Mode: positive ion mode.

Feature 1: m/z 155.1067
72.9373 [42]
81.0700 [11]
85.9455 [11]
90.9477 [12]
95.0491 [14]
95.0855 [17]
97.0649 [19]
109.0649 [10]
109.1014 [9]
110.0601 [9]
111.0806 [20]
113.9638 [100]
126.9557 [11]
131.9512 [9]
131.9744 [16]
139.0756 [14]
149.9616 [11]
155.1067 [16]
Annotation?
C9H15O2+; most likely C9H14O2 as [M+H]+. No structure assigned. Much of the strong signal is not assigned to this ion. Retention time: 58 s.

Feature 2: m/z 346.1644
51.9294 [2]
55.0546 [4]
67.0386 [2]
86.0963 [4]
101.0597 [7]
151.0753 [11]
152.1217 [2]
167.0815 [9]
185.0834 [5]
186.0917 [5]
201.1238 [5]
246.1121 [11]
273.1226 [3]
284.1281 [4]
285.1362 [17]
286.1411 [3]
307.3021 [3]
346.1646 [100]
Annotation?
Ion formula probably C19H24NO5+. Estimated probability 0.61. Retention time: 59 s.

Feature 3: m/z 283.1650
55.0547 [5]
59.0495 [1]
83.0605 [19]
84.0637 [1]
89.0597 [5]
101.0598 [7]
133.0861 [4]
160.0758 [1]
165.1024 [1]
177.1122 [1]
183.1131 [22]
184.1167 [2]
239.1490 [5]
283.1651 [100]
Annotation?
Ion formula probably C14H23N2O4+. Estimated probability 0.62. Retention time: 60 s.
Chance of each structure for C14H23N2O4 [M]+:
  Cc1n(CCCCC(=O)O)cc[n+]1CCCCC(=O)O (in silico) 16%
  something else 84%

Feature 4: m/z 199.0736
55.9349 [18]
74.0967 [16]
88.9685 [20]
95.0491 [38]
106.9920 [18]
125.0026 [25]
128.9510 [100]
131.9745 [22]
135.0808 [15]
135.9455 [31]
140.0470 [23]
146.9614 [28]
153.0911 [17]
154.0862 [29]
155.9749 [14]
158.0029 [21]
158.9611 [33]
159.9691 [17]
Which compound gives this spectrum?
Reads as calcium adduct ion (CaC5H16N2O2Na+). Estimated probability 0.73. Retention time: 60 s.

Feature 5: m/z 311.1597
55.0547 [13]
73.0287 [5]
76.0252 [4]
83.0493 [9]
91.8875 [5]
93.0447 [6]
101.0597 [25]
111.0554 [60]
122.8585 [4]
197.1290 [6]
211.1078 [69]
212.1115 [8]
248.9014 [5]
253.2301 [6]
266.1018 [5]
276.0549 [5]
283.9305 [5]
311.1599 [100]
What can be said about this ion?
Ion formula probably C15H23N2O5+. This scan alone may not settle the call. Estimated probability 0.72. Retention time: 61 s.

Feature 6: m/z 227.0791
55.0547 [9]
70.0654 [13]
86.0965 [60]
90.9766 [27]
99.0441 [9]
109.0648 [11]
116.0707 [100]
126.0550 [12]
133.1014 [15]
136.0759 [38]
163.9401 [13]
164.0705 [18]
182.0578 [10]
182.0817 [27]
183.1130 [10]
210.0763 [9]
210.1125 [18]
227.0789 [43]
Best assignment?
Ion formula probably C11H12N2NaO2+. This ion alone may not settle the call. Estimated probability 0.58. Retention time: 62 s.

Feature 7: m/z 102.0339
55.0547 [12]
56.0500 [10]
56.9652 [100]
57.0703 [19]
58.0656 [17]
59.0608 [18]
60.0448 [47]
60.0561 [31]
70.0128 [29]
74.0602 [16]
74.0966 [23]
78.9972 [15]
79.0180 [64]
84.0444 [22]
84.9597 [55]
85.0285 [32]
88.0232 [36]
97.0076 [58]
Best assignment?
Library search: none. Formula: undetermined. Retention time: 63 s.

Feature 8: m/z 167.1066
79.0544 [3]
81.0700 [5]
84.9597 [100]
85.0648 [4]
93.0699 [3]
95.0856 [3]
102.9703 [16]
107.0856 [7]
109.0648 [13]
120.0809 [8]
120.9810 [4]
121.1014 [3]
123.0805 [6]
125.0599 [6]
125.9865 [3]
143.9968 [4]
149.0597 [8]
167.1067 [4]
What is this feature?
C10H15O2+; most likely C10H14O2 as [M+H]+. No structure assigned. Much of the strong signal is not assigned to this ion. Retention time: 64 s.

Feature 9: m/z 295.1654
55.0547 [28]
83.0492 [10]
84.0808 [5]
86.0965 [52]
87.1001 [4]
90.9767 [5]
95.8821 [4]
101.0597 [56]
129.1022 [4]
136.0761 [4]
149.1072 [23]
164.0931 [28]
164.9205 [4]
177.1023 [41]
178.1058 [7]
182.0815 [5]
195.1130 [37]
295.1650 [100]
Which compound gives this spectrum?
Tentatively Ile-Tyr, CCC(C)C(N)C(=O)NC(Cc1ccc(O)cc1)C(=O)O or a related isomer (C15H22N2O4, [M+H]+). Class: Carboxylic acids and derivatives. This scan alone may not settle the call. Estimated probability 0.69. Retention time: 64 s.
Chance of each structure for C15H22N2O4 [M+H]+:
  H-Leu-Tyr-OH, CC(C)CC(N)C(=O)NC(Cc1ccc(O)cc1)C(=O)O 15%
  Ile-Tyr, CCC(C)C(N)C(=O)NC(Cc1ccc(O)cc1)C(=O)O 9%
  something else 76%

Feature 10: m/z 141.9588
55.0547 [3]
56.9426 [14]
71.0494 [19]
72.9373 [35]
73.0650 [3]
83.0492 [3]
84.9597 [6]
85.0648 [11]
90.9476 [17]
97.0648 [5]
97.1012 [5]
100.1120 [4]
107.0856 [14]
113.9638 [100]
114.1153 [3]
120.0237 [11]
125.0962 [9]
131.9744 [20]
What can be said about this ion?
Reads as iron adduct ion (FeC3H4NO2+). Estimated probability 0.97. Retention time: 65 s.

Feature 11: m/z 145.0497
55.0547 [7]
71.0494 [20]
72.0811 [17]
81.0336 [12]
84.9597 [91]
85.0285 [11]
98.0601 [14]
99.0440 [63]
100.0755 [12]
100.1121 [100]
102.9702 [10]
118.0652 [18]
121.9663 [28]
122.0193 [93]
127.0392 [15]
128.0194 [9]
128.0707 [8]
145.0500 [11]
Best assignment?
Ion formula C6H9O4+; adduct and structure open. Much of the strong signal is not assigned to this ion. Retention time: 65 s.

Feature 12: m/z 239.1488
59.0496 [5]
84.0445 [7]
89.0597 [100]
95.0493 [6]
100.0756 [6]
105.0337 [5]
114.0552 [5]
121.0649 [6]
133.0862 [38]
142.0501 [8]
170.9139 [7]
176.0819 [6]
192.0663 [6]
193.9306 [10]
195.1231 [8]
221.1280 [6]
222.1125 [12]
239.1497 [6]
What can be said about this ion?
Tentatively pentaethylene glycol, OCCOCCOCCOCCOCCO or a related isomer (C10H22O6, [M+H]+). Class: Organooxygen compounds. Estimated probability 0.66. Retention time: 66 s.
Chance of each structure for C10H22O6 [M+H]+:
  pentaethylene glycol, OCCOCCOCCOCCOCCO 43%
  something else 57%

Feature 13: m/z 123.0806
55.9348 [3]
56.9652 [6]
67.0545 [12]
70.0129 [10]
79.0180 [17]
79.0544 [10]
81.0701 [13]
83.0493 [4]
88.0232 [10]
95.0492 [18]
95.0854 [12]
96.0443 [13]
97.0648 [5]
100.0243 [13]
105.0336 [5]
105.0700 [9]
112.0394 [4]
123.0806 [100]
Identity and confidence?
C8H11O+; most likely C8H10O as [M+H]+. No structure assigned. Estimated probability 0.84. Retention time: 67 s.
Chance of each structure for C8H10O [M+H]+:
  1-Phenylethanol, CC(O)c1ccccc1 12%
  2-Phenylethanol, OCCc1ccccc1 5%
  2-Methylbenzyl alcohol, Cc1ccccc1CO 5%
  something else 78%

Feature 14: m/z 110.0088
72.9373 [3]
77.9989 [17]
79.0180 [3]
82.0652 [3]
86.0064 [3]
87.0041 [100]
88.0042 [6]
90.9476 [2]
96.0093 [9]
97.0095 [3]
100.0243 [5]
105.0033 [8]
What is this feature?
Reads as magnesium adduct ion (MgC3H4NO2+). Estimated probability 0.94. Retention time: 67 s.

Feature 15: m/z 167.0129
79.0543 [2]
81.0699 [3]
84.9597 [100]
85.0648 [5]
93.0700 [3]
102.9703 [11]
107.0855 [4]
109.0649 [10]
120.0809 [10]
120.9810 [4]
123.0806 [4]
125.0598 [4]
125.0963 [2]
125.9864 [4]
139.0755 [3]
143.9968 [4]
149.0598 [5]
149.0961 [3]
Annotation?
Reads as calcium adduct ion (CaC5H7N2O2+). Estimated probability 0.54. Retention time: 68 s.

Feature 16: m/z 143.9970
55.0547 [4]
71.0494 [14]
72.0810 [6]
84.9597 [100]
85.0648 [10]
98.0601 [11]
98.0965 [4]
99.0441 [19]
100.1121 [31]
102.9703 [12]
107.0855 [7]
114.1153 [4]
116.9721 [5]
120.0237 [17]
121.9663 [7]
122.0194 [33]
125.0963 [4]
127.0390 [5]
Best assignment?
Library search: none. Formula: undetermined. Retention time: 69 s.

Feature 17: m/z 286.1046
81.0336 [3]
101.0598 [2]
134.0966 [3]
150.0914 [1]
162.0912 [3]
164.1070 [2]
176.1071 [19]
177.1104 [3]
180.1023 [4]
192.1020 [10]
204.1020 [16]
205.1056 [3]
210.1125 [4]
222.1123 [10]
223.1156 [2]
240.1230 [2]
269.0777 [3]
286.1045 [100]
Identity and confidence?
Ion formula probably C14H17NNaO4+. This ion alone may not settle the call. Estimated probability 0.75. Retention time: 71 s.

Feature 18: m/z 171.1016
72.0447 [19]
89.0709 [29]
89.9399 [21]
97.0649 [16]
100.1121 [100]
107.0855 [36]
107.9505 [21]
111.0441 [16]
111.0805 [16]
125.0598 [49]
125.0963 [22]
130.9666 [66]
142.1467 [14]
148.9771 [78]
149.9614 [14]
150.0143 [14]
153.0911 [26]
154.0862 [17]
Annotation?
C9H15O3+; most likely C9H14O3 as [M+H]+. No structure assigned. Much of the strong signal is not assigned to this ion. Retention time: 71 s.

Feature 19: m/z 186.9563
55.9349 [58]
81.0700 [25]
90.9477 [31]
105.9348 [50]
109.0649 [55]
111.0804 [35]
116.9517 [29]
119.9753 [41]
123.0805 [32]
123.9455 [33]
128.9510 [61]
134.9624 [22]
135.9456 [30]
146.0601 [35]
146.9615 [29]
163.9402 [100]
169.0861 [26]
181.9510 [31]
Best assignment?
Likely inorganic or metal-containing ion. Estimated probability 0.80. Retention time: 72 s.

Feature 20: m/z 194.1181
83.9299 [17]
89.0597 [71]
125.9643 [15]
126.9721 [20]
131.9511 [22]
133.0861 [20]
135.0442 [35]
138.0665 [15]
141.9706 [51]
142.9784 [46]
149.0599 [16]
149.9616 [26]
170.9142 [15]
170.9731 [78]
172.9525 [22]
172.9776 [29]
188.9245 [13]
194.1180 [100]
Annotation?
Ion formula probably C11H16NO2+. This scan alone may not settle the call. Much of the strong signal is not assigned to this ion. Retention time: 72 s.

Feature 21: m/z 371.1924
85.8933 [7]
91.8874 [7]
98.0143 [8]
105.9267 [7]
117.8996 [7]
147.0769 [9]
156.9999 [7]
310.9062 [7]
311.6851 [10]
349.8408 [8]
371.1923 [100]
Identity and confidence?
Ion formula probably C16H27N4O6+. This ion alone may not settle the call. Retention time: 73 s.

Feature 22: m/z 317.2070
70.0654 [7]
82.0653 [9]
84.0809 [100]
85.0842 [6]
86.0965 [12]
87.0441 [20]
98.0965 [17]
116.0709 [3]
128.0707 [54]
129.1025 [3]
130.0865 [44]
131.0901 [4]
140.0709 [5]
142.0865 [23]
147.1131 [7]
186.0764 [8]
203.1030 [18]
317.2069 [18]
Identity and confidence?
C15H29N2O5+; most likely C15H28N2O5 as [M+H]+. No structure assigned. Estimated probability 0.86. Retention time: 73 s.

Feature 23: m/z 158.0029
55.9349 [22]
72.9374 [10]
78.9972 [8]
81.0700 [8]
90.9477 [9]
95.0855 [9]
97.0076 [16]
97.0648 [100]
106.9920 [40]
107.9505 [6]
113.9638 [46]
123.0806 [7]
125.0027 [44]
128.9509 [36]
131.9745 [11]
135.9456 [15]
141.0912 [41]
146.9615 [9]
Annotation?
Reads as iron adduct ion (FeC5H10O2+). Estimated probability 0.97. Retention time: 73 s.

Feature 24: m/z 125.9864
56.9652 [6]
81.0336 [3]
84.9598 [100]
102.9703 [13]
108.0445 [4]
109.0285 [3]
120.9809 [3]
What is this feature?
Reads as calcium adduct ion (CaC3H4NO2+). Estimated probability 0.65. Retention time: 74 s.

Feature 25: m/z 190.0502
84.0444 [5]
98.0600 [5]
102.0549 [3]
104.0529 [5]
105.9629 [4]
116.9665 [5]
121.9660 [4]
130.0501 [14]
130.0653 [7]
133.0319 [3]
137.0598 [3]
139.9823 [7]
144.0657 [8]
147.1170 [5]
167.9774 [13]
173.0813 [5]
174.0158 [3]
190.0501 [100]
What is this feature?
Ion formula C10H8NO3+; adduct and structure open. This scan alone may not settle the call. Retention time: 74 s.

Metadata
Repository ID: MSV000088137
